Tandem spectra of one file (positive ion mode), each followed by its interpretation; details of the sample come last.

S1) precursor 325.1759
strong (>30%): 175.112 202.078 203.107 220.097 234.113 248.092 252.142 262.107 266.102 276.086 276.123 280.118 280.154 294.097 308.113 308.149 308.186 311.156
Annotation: Reads as metal adduct ion. (p = 0.56). RT 3.2 min.

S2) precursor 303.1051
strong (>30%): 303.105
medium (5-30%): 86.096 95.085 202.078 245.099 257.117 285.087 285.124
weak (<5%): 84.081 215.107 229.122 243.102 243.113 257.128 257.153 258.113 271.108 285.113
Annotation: Reads as calcium adduct ion (CaC11H23N2O3S+). (p = 0.54). RT 3.2 min.

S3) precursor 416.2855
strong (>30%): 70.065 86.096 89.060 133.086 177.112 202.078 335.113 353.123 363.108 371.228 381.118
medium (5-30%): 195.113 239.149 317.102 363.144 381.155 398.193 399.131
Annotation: The ion is C18H42NO9+. RT 3.2 min.

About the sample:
MS platform: Orbitrap Exploris 120
Preparation in this study: Positive mode LC-MS/MS on an Orbitrap Exploris 120, data-dependent MS2 acquisition.
Material: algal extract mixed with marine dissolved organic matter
Method: positive mode, MS2, Orbitrap Exploris 120
Dataset: DOM Interlab LCMS Study - Lab 19
